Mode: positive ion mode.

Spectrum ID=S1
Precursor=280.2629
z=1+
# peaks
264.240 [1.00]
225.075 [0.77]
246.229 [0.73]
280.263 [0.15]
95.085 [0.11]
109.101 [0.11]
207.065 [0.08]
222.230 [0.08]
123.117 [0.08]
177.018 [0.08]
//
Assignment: Ion formula probably C18H34NO+. Much of the strong signal is not assigned to this ion. Retention 6.2 min.

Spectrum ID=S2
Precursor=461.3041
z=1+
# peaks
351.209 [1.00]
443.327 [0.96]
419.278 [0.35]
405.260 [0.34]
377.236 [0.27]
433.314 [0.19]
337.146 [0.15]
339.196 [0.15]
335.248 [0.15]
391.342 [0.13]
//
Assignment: Ion formula probably C31H41O3+. May be an in-source fragment. Much of the strong signal is not assigned to this ion. Retention 6.2 min.

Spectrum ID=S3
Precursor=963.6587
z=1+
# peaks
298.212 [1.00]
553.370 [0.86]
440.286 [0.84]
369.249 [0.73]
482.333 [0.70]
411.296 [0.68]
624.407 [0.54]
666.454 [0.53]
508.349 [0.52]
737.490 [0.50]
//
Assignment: C48H87N10O10+; most likely C24H43N5O5 as [2M+H]+. No structure assigned. Class: Carboxylic acids and derivatives. Another ion of the same compound would help confirm this. Retention 5.6 min.
Peaks: 298.212 = C15H28N3O3+

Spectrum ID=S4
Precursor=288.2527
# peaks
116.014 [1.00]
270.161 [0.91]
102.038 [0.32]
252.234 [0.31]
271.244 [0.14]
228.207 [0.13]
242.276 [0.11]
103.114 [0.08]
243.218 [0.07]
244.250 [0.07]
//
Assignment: Ion formula probably C16H34NO3+. Much of the strong signal is not assigned to this ion. Retention 5.6 min.

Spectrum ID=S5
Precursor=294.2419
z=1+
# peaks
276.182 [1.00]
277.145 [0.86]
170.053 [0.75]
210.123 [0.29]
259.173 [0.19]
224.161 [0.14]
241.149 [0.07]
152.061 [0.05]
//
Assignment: The ion is C18H32NO2+. This scan alone may not settle the call. Much of the strong signal is not assigned to this ion. Retention 5.7 min.

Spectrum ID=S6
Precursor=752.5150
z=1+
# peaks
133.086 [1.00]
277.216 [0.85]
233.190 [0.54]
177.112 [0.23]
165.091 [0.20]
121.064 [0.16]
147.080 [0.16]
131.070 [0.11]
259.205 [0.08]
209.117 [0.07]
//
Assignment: Tentatively CC(C)(C)CC(C)(C)c1ccc(OCCOCCOCCOCCOCCOCCOCCOCCOCCOCCOCCOCCO)cc1 or a related isomer (C38H70O13, [M+NH4]+). Retention 5.7 min.
Peaks: 277.216 = C18H29O2+; 259.205 = C18H27O+; 233.190 = C16H25O+; 209.117 = C12H17O3+; 177.112 = C8H17O4+; 165.091 = C10H13O2+; 147.080 = C10H11O+; 133.086 = C6H13O3+; 131.070 = C6H11O3+; 121.064 = C8H9O+
Chance of each structure for C38H70O13 [M+NH4]+: CC(C)(C)CC(C)(C)c1ccc(OCCOCCOCCOCCOCCOCCOCCOCCOCCOCCOCCOCCO)cc1, p=0.42; CCCCCCCCc1ccc(OCCOCCOCCOCCOCCOCCOCCOCCOCCOCCOCCOCCO)cc1, p=0.17; none of these, p=0.41

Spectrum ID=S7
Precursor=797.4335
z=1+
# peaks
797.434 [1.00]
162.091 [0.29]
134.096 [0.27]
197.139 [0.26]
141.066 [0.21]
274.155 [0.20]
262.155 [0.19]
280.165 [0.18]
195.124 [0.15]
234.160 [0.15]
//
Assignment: Small ions: 141.066 C6H9N2O2+, 134.096 C9H12N+. No confident formula. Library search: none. Retention 5.9 min.

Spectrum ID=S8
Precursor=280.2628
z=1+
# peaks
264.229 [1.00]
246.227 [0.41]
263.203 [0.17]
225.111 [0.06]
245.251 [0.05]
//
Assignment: The ion is C18H34NO+. This scan alone may not settle the call. Much of the strong signal is not assigned to this ion. Retention 6.0 min.

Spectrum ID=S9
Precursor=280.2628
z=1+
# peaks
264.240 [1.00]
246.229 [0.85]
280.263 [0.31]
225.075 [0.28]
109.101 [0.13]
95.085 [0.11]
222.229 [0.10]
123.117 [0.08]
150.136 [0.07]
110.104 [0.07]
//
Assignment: The ion is C18H34NO+. This scan alone may not settle the call. Much of the strong signal is not assigned to this ion. Retention 6.0 min.

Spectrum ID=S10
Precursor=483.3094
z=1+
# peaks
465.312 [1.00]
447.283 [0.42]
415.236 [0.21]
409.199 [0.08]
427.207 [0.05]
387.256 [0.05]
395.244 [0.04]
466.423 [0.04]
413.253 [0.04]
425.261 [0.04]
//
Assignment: The ion is C30H43O5+. This scan alone may not settle the call. Much of the strong signal is not assigned to this ion. Retention 5.8 min.

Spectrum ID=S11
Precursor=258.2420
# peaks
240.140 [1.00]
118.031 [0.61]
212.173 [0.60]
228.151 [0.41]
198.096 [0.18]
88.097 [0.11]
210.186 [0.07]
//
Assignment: The ion is C15H32NO2+. Much of the strong signal is not assigned to this ion. Retention 5.6 min.

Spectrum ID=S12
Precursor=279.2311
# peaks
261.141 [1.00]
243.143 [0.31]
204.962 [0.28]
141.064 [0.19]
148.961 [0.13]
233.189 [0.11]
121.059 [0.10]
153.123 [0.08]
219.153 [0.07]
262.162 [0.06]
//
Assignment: Ion formula probably C18H31O2+. Much of the strong signal is not assigned to this ion. Retention 6.2 min.

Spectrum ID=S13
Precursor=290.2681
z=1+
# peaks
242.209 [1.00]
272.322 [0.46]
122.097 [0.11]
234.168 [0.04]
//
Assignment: Ion formula probably C16H36NO3+. This scan alone may not settle the call. Retention 5.8 min.

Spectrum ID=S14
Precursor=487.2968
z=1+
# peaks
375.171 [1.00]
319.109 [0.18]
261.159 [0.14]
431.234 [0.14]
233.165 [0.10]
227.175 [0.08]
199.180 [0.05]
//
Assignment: Tentatively CC(C)(C)c1cc2c(c(C(C)(C)C)c1)OP(=O)(O)Oc1c(cc(C(C)(C)C)cc1C(C)(C)C)C2 (C29H43O4P, [M+H]+). Retention 6.3 min.
Peaks: 431.234 = C25H36O4P+ (loss of C4H8); 375.171 = C21H28O4P+ (loss of C8H16); 319.109 = C17H20O4P+ (loss of C12H24)
Chance of each structure for C29H43O4P [M+H]+: CC(C)(C)c1cc2c(c(C(C)(C)C)c1)OP(=O)(O)Oc1c(cc(C(C)(C)C)cc1C(C)(C)C)C2, p=0.51; CC(C)(C)c1ccc2c(C(C)(C)C)c1Cc1c(C(C)(C)C)ccc(c1C(C)(C)C)OP(=O)(O)O2, p=0.04; COP1(=O)Oc2c(cc(C(C)(C)C)cc2C(C)(C)C)-c2cc(C(C)(C)C)cc(C(C)(C)C)c2O1, p=0.04; CC(C)(C)c1cc2c(c(C(C)(C)C)c1)Cc1c(cc(C(C)(C)C)cc1C(C)(C)C)OP(=O)(O)O2, p=0.04; none of these, p=0.37

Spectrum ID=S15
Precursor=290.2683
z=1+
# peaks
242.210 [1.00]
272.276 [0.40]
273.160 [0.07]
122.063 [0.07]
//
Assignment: Ion formula probably C16H36NO3+. This scan alone may not settle the call. Retention 6.0 min.

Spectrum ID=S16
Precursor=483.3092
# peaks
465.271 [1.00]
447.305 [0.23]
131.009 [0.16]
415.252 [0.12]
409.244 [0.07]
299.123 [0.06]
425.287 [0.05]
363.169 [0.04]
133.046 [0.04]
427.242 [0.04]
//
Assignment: The ion is C30H43O5+. This scan alone may not settle the call. Much of the strong signal is not assigned to this ion. Retention 5.5 min.

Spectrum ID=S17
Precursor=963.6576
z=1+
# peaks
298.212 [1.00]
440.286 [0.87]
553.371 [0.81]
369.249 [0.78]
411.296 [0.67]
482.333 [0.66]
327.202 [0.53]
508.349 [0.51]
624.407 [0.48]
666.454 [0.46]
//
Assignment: C48H87N10O10+; most likely C24H43N5O5 as [2M+H]+. No structure assigned. Class: Carboxylic acids and derivatives. Another ion of the same compound would help confirm this. Retention 5.4 min.
Peaks: 298.212 = C15H28N3O3+

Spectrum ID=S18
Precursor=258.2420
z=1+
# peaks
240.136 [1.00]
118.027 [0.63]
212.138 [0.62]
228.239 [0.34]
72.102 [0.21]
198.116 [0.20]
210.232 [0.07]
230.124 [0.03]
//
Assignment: The ion is C15H32NO2+. Much of the strong signal is not assigned to this ion. Retention 5.7 min.

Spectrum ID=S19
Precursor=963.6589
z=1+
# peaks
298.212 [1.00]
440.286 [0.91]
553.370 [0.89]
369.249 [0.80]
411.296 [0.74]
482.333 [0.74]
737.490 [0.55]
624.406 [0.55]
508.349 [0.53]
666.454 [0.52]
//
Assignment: C48H87N10O10+; most likely C24H43N5O5 as [2M+H]+. No structure assigned. Another ion of the same compound would help confirm this. Retention 5.8 min.
Peaks: 298.212 = C15H28N3O3+

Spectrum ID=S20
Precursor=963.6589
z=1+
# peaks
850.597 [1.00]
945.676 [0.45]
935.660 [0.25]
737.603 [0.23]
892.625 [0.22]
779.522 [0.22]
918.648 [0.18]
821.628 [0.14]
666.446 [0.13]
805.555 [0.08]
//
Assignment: C48H87N10O10+; most likely C24H43N5O5 as [2M+H]+. No structure assigned. Another ion of the same compound would help confirm this. Retention 5.8 min.
Peaks: 935.660 = C47H87N10O9+ (loss of CO); 850.597 = C44H80N7O9+ (loss of C4H7N3O)

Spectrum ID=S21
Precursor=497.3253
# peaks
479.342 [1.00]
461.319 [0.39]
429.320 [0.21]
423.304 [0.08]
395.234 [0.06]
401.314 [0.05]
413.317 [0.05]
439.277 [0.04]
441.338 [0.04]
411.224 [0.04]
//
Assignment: The ion is C31H45O5+. This scan alone may not settle the call. Much of the strong signal is not assigned to this ion. Retention 6.3 min.

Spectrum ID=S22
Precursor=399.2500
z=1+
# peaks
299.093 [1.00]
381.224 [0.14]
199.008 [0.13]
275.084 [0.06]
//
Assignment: Ion formula probably C18H40O7P+. This scan alone may not settle the call. Much of the strong signal is not assigned to this ion. Retention 6.1 min.

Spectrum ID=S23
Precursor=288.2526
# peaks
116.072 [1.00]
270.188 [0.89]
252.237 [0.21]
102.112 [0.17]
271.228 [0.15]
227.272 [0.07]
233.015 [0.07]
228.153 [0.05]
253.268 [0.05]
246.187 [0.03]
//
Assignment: Ion formula probably C16H34NO3+. Much of the strong signal is not assigned to this ion. Retention 5.7 min.

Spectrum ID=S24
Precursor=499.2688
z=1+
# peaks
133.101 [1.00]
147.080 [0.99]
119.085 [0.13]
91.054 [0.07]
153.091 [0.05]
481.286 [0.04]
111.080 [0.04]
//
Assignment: Ion formula probably C29H39O7+. Retention 5.8 min.
Peaks: 153.091 = C9H13O2+; 147.080 = C10H11O+; 133.101 = C10H13+; 119.085 = C9H11+; 91.054 = C7H7+

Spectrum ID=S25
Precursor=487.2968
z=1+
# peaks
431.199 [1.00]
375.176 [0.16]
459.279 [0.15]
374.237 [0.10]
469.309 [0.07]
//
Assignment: The ion is C29H44O4P+. This scan alone may not settle the call. Much of the strong signal is not assigned to this ion. Retention 6.3 min.

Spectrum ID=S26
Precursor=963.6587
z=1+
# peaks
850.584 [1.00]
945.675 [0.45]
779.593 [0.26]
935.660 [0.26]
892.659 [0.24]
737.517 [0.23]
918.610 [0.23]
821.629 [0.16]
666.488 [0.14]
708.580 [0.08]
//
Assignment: C48H87N10O10+; most likely C24H43N5O5 as [2M+H]+. No structure assigned. Another ion of the same compound would help confirm this. Retention 5.6 min.
Peaks: 935.660 = C47H87N10O9+ (loss of CO); 918.610 = C47H82N8O10+•; 892.659 = C46H86N9O8+ (loss of C2HNO2); 850.584 = C45H80N5O10+ (loss of C3H7N5); 779.593 = C37H79N8O9+ (loss of C11H8N2O)

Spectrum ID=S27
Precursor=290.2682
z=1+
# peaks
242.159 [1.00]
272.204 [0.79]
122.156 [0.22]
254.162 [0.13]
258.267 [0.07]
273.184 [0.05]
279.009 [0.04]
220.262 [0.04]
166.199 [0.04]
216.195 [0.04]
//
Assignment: Ion formula probably C16H36NO3+. This scan alone may not settle the call. Much of the strong signal is not assigned to this ion. Retention 6.2 min.

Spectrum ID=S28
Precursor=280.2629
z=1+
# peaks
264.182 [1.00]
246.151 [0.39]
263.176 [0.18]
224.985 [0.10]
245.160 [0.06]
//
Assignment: The ion is C18H34NO+. This scan alone may not settle the call. Much of the strong signal is not assigned to this ion. Retention 6.2 min.

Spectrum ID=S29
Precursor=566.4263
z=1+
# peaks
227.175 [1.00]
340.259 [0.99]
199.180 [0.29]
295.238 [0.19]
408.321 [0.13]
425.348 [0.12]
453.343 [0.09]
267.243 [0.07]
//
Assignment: Tentatively Viscumamide, CCC(C)C1NC(=O)C(CC(C)C)NC(=O)C(C(C)CC)NC(=O)C(CC(C)C)NC(=O)C(CC(C)C)NC1=O or a related isomer (C30H55N5O5, [M+H]+). Class: Carboxylic acids and derivatives. Retention 6.0 min.
Peaks: 453.343 = C24H45N4O4+ (loss of C6H11NO); 425.348 = C23H45N4O3+ (loss of C7H11NO2); 408.321 = C23H42N3O3+ (loss of C7H14N2O2); 340.259 = C18H34N3O3+; 295.238 = C17H31N2O2+; 267.243 = C16H31N2O+; 227.175 = C12H23N2O2+; 199.180 = C11H23N2O+
Chance of each structure for C30H55N5O5 [M+H]+: CC(C)CC1NC(=O)C(CC(C)C)NC(=O)C(CC(C)C)NC(=O)C(CC(C)C)NC(=O)C(CC(C)C)NC1=O, p=0.19; Viscumamide, CCC(C)C1NC(=O)C(CC(C)C)NC(=O)C(C(C)CC)NC(=O)C(CC(C)C)NC(=O)C(CC(C)C)NC1=O, p=0.13; Clavatustide C, CCC(C)C1NC(=O)C(CC(C)C)NC(=O)C(CC(C)C)NC(=O)C(CC(C)C)NC(=O)C(C(C)CC)NC1=O, p=0.07; Cyclo-(L-Ile-Leu-Leu-Leu-Leu), CCC(C)C1NC(=O)C(CC(C)C)NC(=O)C(CC(C)C)NC(=O)C(CC(C)C)NC(=O)C(CC(C)C)NC1=O, p=0.07; none of these, p=0.54

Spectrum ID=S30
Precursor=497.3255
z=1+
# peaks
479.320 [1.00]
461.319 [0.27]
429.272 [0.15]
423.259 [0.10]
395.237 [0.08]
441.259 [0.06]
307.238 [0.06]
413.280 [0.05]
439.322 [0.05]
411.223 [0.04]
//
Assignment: The ion is C31H45O5+. This scan alone may not settle the call. Retention 5.9 min.

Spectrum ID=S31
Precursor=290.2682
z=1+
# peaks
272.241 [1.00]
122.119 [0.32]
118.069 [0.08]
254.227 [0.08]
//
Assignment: Ion formula probably C16H36NO3+. Much of the strong signal is not assigned to this ion. Retention 5.5 min.

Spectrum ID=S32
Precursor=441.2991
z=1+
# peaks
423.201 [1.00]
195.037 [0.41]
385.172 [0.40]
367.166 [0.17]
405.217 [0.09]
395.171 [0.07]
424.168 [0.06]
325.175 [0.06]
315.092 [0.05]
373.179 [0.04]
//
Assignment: The ion is C28H41O4+. This scan alone may not settle the call. Much of the strong signal is not assigned to this ion. Retention 5.9 min.

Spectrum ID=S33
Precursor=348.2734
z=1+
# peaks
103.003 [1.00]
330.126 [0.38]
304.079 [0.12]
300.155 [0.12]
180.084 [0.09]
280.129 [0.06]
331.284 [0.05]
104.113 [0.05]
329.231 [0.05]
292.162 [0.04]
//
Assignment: Ion formula probably C18H38NO5+. This scan alone may not settle the call. Retention 5.6 min.
Peaks: 103.003 = C3H3O4+

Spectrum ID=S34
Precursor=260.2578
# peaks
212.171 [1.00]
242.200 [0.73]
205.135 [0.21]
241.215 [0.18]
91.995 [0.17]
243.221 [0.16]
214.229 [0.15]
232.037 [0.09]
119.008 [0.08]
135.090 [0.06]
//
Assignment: Ion formula probably C15H34NO2+. Much of the strong signal is not assigned to this ion. Retention 5.6 min.

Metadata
Source given for the study: soil microbial community
Mass spectrometer: LTQ Orbitrap Velos Pro
Study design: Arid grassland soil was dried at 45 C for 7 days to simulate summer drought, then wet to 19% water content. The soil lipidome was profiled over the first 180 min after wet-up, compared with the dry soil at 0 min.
Run details: method: LC-MS/MS positive mode, reversed-phase lipidomics; treatment: rewetting with water to 19% gravimetric water; material: arid grassland soil; time: 10 min after wet-up
Dataset: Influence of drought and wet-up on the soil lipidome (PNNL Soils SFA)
